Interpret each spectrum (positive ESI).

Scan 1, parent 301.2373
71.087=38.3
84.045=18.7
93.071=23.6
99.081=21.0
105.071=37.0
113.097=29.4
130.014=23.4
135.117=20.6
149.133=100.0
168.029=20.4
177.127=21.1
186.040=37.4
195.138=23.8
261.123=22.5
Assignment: Ion formula probably C17H33O4+. Observed at 12.8 min.
Annotated peaks: 149.133 C11H17+ | 135.117 C10H15+ | 113.097 C7H13O+ | 105.071 C8H9+ | 99.081 C6H11O+ | 93.071 C7H9+ | 71.087 C5H11+

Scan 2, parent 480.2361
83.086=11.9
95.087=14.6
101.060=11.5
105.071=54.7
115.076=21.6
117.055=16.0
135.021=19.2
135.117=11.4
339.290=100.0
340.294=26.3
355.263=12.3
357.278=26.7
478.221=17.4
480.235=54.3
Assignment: Small ions: 135.117 C10H15+, 117.055 C5H9O3+, 115.076 C6H11O2+, 105.071 C8H9+, 101.060 C5H9O2+, 95.087 C7H11+, 83.086 C6H11+. Observed at 12.9 min.

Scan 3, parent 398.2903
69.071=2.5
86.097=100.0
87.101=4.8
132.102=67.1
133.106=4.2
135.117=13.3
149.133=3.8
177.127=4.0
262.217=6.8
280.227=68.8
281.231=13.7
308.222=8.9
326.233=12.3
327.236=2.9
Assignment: C22H40NO5+; most likely C22H39NO5 as [M+H]+. No structure assigned. Class: Carboxylic acids and derivatives. Observed at 12.9 min.
Annotated peaks: 326.233 C18H32NO4+ (C4H8O lost) | 308.222 C18H30NO3+ (C4H10O2 lost) | 280.227 C17H30NO2+ | 262.217 C17H28NO+ | 177.127 C12H17O+ | 135.117 C10H15+ | 132.102 C6H14NO2+ | 86.097 C5H12N+

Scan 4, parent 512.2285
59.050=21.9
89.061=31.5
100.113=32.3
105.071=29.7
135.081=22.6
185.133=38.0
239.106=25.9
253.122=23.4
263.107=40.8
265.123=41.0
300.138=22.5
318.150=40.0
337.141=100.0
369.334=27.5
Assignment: Small ions: 105.071 C8H9+, 100.113 C6H14N+, 89.061 C4H9O2+. Commonly read as 89.061 (polyethylene glycol unit), though other structures fit. Observed at 13.1 min.

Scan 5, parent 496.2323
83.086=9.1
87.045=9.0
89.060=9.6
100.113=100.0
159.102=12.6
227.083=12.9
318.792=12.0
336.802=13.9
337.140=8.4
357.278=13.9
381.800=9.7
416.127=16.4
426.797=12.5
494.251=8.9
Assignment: Small ions: 100.113 C6H14N+, 89.060 C4H9O2+, 87.045 C4H7O2+, 83.086 C6H11+. Observed at 13.2 min.

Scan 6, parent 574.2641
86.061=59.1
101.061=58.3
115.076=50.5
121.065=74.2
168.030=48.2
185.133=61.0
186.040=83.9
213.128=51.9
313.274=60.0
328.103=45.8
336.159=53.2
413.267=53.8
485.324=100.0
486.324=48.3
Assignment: C30H40NO10+; most likely C30H39NO10 as [M+H]+. No structure assigned. This scan alone may not settle the call. Observed at 13.2 min.
Annotated peaks: 336.159 C21H22NO3+ | 328.103 C14H18NO8+ | 213.128 C15H17O+ | 186.040 C7H8NO5+ | 185.133 C14H17+ | 168.030 C7H6NO4+ | 121.065 C8H9O+ | 115.076 C6H11O2+ | 101.061 C5H9O2+ | 86.061 C4H8NO+

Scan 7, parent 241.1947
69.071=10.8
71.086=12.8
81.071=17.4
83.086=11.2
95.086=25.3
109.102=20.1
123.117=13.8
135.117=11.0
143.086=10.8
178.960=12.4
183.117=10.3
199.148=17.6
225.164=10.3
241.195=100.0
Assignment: Precursor loses C3H6 to 199.148. Small ions: 143.086 C11H11+, 135.117 C10H15+, 123.117 C9H15+, 109.102 C8H13+, 95.086 C7H11+, 83.086 C6H11+, 81.071 C6H9+, 71.086 C5H11+. Observed at 13.2 min.

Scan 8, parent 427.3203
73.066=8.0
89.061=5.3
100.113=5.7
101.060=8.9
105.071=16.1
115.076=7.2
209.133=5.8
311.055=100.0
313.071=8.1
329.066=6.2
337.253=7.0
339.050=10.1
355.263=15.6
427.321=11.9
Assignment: Ion formula probably C28H43O3+. This scan alone may not settle the call. Much of the strong signal is not assigned to this ion. Observed at 13.3 min.

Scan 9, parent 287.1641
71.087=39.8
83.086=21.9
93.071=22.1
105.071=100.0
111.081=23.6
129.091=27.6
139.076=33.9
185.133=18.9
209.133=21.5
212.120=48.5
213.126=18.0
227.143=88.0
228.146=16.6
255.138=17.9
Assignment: C18H23O3+; most likely C18H22O3 as [M+H]+. No structure assigned. Observed at 13.4 min.
Annotated peaks: 255.138 C17H19O2+ (CH4O lost) | 227.143 C16H19O+ (C2H4O2 lost) | 212.120 C15H16O+• | 209.133 C16H17+ (C2H6O3 lost) | 185.133 C14H17+ | 139.076 C8H11O2+ | 129.091 C7H13O2+ | 111.081 C7H11O+ | 105.071 C8H9+ | 93.071 C7H9+ | 83.086 C6H11+ | 71.087 C5H11+

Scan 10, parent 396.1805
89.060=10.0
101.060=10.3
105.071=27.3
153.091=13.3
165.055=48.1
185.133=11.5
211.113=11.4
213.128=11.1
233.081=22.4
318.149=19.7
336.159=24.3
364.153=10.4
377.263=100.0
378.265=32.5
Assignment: Ion formula probably C23H26NO5+. Observed at 13.5 min.
Annotated peaks: 336.159 C21H22NO3+ (C2H4O2 lost) | 318.149 C21H20NO2+ (C2H6O3 lost) | 233.081 C13H13O4+ | 213.128 C15H17O+ | 211.113 C15H15O+ | 185.133 C14H17+ | 165.055 C9H9O3+ | 153.091 C9H13O2+ | 105.071 C8H9+ | 101.060 C5H9O2+

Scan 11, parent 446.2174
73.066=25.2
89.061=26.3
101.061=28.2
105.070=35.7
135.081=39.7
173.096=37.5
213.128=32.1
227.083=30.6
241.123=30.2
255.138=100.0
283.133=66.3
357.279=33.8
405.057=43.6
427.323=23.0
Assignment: Ion formula probably C24H32NO7+. This scan alone may not settle the call. Observed at 13.6 min.
Annotated peaks: 283.133 C18H19O3+ | 255.138 C17H19O2+ | 241.123 C16H17O2+ | 213.128 C15H17O+ | 173.096 C12H13O+ | 135.081 C9H11O+ | 105.070 C8H9+ | 101.061 C5H9O2+ | 73.066 C4H9O+

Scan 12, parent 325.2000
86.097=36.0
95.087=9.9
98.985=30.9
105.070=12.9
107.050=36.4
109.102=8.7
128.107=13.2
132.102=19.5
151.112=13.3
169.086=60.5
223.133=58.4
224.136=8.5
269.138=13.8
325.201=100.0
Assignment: Precursor loses C4H8 to 269.138. Small ions: 132.102 C6H14NO2+, 128.107 C7H14NO+, 109.102 C8H13+, 107.050 C7H7O+, 105.070 C8H9+, 95.087 C7H11+, 86.097 C5H12N+. Commonly read as 86.097 (leucine or isoleucine immonium), though other structures fit. Observed at 13.6 min.

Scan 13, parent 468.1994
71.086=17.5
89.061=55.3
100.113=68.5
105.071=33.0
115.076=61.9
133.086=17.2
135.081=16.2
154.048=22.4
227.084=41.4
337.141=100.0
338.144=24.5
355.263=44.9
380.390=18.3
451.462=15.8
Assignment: C24H31NNaO7+; most likely C24H31NO7 as [M+Na]+. No structure assigned. This scan alone may not settle the call. Observed at 13.7 min.
Annotated peaks: 337.141 C19H22NaO4+ | 154.048 C5H9NNaO3+ | 135.081 C9H11O+ | 115.076 C6H11O2+ | 105.071 C8H9+ | 100.113 C6H14N+ | 71.086 C5H11+

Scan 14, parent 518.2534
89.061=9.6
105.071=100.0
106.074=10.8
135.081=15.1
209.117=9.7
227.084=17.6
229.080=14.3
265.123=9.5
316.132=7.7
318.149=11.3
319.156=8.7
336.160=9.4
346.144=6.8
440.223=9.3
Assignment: Small ions: 135.081 C9H11O+, 105.071 C8H9+, 89.061 C4H9O2+. Ranked ion formulas (unconfirmed): C23H40N3O8S+ 0.22. Observed at 13.7 min.

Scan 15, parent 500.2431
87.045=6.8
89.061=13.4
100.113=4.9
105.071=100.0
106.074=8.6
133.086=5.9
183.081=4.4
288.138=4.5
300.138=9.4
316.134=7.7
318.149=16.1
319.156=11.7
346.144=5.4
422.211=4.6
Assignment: Ranked ion formulas (unconfirmed): C31H34NO5+ 0.69. Assuming C31H34NO5+: main product ions: 346.144 C22H20NO3+, 319.156 C18H23O5+, 318.149 C21H20NO2+, 316.134 C21H18NO2+, 288.138 C20H18NO+, 183.081 C13H11O+, 105.071 C8H9+, 100.113 C6H14N+, 87.045 C4H7O2+. Observed at 13.8 min.

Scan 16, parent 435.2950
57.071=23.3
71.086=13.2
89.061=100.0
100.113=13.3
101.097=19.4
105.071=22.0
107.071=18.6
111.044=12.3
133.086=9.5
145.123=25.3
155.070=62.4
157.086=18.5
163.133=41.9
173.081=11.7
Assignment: [M+H]+ of C22H42O8, probably Bis[2-(2-butoxyethoxy)ethyl] hexandioate, CCCCOCCOCCOC(=O)CCCCC(=O)OCCOCCOCCCC. Observed at 13.9 min.
Annotated peaks: 173.081 C8H13O4+ | 163.133 C8H19O3+ | 157.086 C8H13O3+ | 155.070 C8H11O3+ | 145.123 C8H17O2+ | 133.086 C6H13O3+ | 111.044 C6H7O2+ | 107.071 C4H11O3+ | 105.071 C8H9+ | 101.097 C6H13O+ | 89.061 C4H9O2+ | 71.086 C5H11+ | 57.071 C4H9+
Structure candidates for C22H42O8 [M+H]+, most likely first: Bis[2-(2-butoxyethoxy)ethyl] hexandioate, CCCCOCCOCCOC(=O)CCCCC(=O)OCCOCCOCCCC 79% | bis[2-[2-(2-methylpropoxy)ethoxy]ethyl] hexanedioate, CC(C)COCCOCCOC(=O)CCCCC(=O)OCCOCCOCC(C)C 3% | not listed 18%

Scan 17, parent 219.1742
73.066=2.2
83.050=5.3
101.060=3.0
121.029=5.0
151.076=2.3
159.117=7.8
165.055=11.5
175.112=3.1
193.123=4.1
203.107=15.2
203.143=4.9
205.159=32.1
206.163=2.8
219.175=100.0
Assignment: Ion formula C15H23O+; adduct and structure open. This scan alone may not settle the call. Observed at 13.9 min.
Annotated peaks: 219.175 precursor | 205.159 C14H21O+ (CH2 lost) | 203.143 C14H19O+ (CH4 lost) | 175.112 C12H15O+ (C3H8 lost) | 159.117 C12H15+ (C3H8O lost) | 83.050 C5H7O+ | 73.066 C4H9O+
Structure candidates, most likely first: 2,6-di-tert-butyl-4-methoxyphenol, COc1cc(C(C)(C)C)c(O)c(C(C)(C)C)c1 as [M+H-H2O]+ 17% | 3,5-Di-tert-butyl-4-hydroxybenzyl alcohol, CC(C)(C)c1cc(CO)cc(C(C)(C)C)c1O as [M+H-H2O]+ 8% | 3,5-Di-tert-butylbenzaldehyde, CC(C)(C)c1cc(C=O)cc(C(C)(C)C)c1 as [M+H]+ 3% | not listed 72%

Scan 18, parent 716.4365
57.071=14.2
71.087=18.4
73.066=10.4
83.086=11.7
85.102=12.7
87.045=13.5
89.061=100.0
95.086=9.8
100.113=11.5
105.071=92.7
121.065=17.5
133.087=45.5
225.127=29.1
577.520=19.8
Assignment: Small ions: 133.087 C6H13O3+, 121.065 C8H9O+, 105.071 C8H9+, 100.113 C6H14N+, 95.086 C7H11+, 89.061 C4H9O2+, 87.045 C4H7O2+, 85.102 C6H13+, 83.086 C6H11+, 73.066 C4H9O+, 71.087 C5H11+. Commonly read as 133.087 (polyethylene glycol unit), 89.061 (polyethylene glycol unit), though other structures fit. Ranked ion formulas (unconfirmed): C40H62NO10+ 0.45. Observed at 14.0 min.

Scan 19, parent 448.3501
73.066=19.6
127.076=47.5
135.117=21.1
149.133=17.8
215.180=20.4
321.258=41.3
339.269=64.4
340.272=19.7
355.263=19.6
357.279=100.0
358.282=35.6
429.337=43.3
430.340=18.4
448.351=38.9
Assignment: Ion formula probably C28H47O4+. The selected precursor is its M+1 isotope peak. Observed at 14.0 min.

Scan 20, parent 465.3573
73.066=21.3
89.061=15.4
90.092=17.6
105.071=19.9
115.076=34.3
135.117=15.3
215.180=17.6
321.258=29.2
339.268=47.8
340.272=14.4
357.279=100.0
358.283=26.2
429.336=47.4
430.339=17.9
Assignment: Ion formula C28H49O5+; adduct and structure open. Observed at 14.0 min.
Annotated peaks: 429.336 C28H45O3+ (2 H2O lost) | 215.180 C16H23+ | 135.117 C10H15+ | 115.076 C6H11O2+ | 105.071 C8H9+ | 73.066 C4H9O+

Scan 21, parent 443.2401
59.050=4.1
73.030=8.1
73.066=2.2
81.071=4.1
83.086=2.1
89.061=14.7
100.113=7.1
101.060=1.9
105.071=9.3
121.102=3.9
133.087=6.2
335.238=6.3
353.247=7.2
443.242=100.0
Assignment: Ion formula probably C24H36NaO6+. Observed at 14.0 min.
Annotated peaks: 443.242 precursor | 121.102 C9H13+ | 105.071 C8H9+ | 101.060 C5H9O2+ | 83.086 C6H11+ | 81.071 C6H9+ | 73.066 C4H9O+ | 73.030 C3H5O2+

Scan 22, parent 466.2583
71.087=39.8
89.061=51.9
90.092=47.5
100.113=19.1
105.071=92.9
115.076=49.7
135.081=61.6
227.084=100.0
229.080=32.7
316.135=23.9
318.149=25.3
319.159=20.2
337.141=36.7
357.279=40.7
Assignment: Small ions: 135.081 C9H11O+, 115.076 C6H11O2+, 105.071 C8H9+, 100.113 C6H14N+, 90.092 C4H12NO+, 89.061 C4H9O2+, 71.087 C5H11+. Commonly read as 89.061 (polyethylene glycol unit), though other structures fit. Observed at 14.1 min.

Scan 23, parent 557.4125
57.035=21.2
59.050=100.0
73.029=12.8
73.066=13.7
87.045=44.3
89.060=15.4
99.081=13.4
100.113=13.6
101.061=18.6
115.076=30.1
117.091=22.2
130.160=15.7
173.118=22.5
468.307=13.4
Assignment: Small ions: 130.160 C8H20N+, 117.091 C6H13O2+, 115.076 C6H11O2+, 101.061 C5H9O2+, 100.113 C6H14N+, 99.081 C6H11O+, 89.060 C4H9O2+, 87.045 C4H7O2+, 73.066 C4H9O+, 73.029 C3H5O2+. Commonly read as 89.060 (polyethylene glycol unit), though other structures fit. Observed at 14.1 min.

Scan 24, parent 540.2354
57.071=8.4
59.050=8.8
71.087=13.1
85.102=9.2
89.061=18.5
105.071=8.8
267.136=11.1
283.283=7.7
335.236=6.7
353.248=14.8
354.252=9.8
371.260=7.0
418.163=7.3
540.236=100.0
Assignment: Small ions: 105.071 C8H9+, 89.061 C4H9O2+, 85.102 C6H13+, 71.087 C5H11+. Commonly read as 89.061 (polyethylene glycol unit), though other structures fit. Observed at 14.1 min.

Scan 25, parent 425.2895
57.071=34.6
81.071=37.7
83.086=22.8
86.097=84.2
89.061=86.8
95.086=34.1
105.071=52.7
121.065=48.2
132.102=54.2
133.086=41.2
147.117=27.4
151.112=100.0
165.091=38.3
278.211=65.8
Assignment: Small ions: 147.117 C11H15+, 133.086 C6H13O3+, 132.102 C6H14NO2+, 121.065 C8H9O+, 105.071 C8H9+, 95.086 C7H11+, 89.061 C4H9O2+, 86.097 C5H12N+, 83.086 C6H11+, 81.071 C6H9+. Commonly read as 133.086 (polyethylene glycol unit), 89.061 (polyethylene glycol unit), 86.097 (leucine or isoleucine immonium), though other structures fit. Observed at 14.2 min.

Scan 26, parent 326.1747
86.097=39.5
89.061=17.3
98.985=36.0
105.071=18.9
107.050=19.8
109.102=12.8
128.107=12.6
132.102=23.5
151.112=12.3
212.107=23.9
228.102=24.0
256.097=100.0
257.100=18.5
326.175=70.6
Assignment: Ion formula probably C20H24NO3+. Observed at 14.3 min.
Annotated peaks: 326.175 precursor | 256.097 C15H14NO3+ (C5H10 lost) | 228.102 C14H14NO2+ (C6H10O lost) | 212.107 C14H14NO+ | 151.112 C10H15O+ | 132.102 C6H14NO2+ | 128.107 C7H14NO+ | 109.102 C8H13+ | 107.050 C7H7O+ | 105.071 C8H9+ | 86.097 C5H12N+

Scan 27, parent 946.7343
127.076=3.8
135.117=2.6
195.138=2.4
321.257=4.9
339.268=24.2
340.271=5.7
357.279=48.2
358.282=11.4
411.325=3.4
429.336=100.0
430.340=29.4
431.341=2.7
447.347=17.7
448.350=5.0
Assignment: [2M+NH4]+ of C28H48O5; probably CCC(O)COC(=O)CCC(C)C1CCC2C3CCC4CC(O)CCC4(C)C3CC(O)C12C or a near isomer. Class: Steroids and steroid derivatives. This ion alone may not settle the call. Observed at 14.3 min.
Annotated peaks: 447.347 C28H47O4+ | 429.336 C28H45O3+ | 357.279 C24H37O2+ | 339.268 C24H35O+ | 321.257 C24H33+

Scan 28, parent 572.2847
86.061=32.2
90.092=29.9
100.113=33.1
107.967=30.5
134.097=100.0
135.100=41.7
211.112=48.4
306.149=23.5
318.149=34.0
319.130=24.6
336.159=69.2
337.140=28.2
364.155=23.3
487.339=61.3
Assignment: Small ions: 134.097 C9H12N+, 100.113 C6H14N+, 90.092 C4H12NO+, 86.061 C4H8NO+. Observed at 14.4 min.

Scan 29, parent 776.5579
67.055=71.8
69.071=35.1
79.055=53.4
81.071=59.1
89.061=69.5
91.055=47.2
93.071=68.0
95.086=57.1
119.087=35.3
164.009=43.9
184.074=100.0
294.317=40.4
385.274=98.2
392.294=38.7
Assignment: Ion formula probably C45H79NO7P+. Class: Glycerophospholipids. Observed at 14.4 min.
Annotated peaks: 294.317 C20H40N+ | 184.074 C5H15NO4P+ | 119.087 C9H11+ | 95.086 C7H11+ | 93.071 C7H9+ | 91.055 C7H7+ | 81.071 C6H9+ | 79.055 C6H7+ | 69.071 C5H9+ | 67.055 C5H7+

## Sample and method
Species: Fusarium fujikuroi
Acquired on: Q Exactive
Material: culture extract
Medium: low-nitrogen ICI medium (6 mM NH4NO3)
Treatment: unconditioned medium control
Project: Fusarium
